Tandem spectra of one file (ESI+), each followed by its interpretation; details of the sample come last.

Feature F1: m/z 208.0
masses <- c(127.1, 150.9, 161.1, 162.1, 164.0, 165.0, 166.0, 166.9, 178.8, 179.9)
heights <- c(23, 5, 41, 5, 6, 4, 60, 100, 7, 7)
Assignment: Likely inorganic or metal-containing ion. This scan alone may not settle the call. It comes off at 899 s.

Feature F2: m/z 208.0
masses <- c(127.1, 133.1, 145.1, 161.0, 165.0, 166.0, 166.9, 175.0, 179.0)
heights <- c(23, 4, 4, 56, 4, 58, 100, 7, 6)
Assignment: Likely inorganic or metal-containing ion. This scan alone may not settle the call. It comes off at 900 s.

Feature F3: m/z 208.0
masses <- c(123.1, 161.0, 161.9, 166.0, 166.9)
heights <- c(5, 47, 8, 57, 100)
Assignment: Likely inorganic or metal-containing ion. It comes off at 901 s.

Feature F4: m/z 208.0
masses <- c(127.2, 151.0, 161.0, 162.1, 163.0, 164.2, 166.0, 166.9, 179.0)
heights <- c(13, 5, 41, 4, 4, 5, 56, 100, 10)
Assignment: Likely inorganic or metal-containing ion. This scan alone may not settle the call. It comes off at 902 s.

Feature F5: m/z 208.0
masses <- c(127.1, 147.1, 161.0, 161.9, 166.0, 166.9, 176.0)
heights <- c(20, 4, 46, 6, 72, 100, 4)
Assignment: Likely inorganic or metal-containing ion. This scan alone may not settle the call. It comes off at 903 s.

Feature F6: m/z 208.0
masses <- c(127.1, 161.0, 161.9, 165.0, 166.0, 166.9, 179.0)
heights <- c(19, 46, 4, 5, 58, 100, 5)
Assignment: Likely inorganic or metal-containing ion. This scan alone may not settle the call. It comes off at 904 s.

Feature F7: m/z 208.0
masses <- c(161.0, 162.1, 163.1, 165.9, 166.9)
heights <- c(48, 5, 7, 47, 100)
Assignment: Likely inorganic or metal-containing ion. It comes off at 905 s.

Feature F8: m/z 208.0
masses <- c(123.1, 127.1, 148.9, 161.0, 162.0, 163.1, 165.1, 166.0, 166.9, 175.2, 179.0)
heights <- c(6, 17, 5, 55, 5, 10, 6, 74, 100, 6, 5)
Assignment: Likely inorganic or metal-containing ion. This scan alone may not settle the call. It comes off at 907 s.

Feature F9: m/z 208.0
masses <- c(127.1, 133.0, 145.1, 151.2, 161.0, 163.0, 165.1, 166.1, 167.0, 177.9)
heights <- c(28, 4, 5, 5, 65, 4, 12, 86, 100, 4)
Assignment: Likely inorganic or metal-containing ion. This scan alone may not settle the call. It comes off at 908 s.

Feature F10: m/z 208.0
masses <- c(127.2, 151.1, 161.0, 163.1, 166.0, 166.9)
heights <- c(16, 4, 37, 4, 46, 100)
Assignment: Likely inorganic or metal-containing ion. This scan alone may not settle the call. It comes off at 909 s.

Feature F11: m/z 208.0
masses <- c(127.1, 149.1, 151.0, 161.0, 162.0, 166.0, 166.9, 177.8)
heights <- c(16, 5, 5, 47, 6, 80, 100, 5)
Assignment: Likely inorganic or metal-containing ion. This scan alone may not settle the call. It comes off at 910 s.

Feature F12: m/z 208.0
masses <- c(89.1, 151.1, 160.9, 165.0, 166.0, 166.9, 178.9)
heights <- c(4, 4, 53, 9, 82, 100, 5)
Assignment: Likely inorganic or metal-containing ion. This scan alone may not settle the call. It comes off at 911 s.

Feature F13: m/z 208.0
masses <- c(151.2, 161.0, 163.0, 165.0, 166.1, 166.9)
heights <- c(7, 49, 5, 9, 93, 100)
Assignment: Likely inorganic or metal-containing ion. This scan alone may not settle the call. It comes off at 912 s.

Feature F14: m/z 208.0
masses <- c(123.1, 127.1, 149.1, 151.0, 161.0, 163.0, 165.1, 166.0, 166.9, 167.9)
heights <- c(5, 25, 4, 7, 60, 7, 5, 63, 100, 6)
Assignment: Likely inorganic or metal-containing ion. This scan alone may not settle the call. It comes off at 913 s.

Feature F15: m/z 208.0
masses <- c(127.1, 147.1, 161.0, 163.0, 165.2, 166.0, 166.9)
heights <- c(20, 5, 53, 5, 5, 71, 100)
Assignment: Likely inorganic or metal-containing ion. This scan alone may not settle the call. It comes off at 914 s.

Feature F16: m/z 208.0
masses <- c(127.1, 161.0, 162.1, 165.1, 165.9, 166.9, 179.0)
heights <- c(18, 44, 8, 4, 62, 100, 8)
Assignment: Likely inorganic or metal-containing ion. This scan alone may not settle the call. It comes off at 915 s.

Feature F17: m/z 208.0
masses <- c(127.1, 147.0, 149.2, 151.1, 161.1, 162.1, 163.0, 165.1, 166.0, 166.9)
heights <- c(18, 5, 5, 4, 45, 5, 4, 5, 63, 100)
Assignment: Likely inorganic or metal-containing ion. This scan alone may not settle the call. It comes off at 917 s.

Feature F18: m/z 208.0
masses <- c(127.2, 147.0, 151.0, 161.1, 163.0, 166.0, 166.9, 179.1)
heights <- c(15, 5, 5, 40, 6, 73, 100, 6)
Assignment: Likely inorganic or metal-containing ion. This scan alone may not settle the call. It comes off at 918 s.

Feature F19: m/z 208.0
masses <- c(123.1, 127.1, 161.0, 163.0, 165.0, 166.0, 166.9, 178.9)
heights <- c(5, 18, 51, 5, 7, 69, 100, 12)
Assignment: Likely inorganic or metal-containing ion. This scan alone may not settle the call. It comes off at 919 s.

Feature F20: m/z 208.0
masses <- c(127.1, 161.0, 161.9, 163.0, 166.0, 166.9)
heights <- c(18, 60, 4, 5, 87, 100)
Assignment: Likely inorganic or metal-containing ion. This scan alone may not settle the call. It comes off at 920 s.

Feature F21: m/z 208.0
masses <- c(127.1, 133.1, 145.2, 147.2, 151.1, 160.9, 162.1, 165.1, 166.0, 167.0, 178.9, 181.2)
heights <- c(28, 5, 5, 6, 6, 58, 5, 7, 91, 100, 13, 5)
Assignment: Likely inorganic or metal-containing ion. This scan alone may not settle the call. It comes off at 921 s.

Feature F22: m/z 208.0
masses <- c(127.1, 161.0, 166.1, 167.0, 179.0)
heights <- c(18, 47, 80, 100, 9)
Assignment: Likely inorganic or metal-containing ion. This scan alone may not settle the call. It comes off at 922 s.

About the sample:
Sample origin: Thalassiosira pseudonana
Mass spectrometer: Thermo Scientific LTQ FT Ultra
This injection: extract: 90:10 water:acetonitrile; method: reverse phase LC, LTQ FT Ultra, ESI positive
Study: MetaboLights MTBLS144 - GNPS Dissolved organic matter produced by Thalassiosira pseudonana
Tags: Thalassiosira pseudonana
Accession: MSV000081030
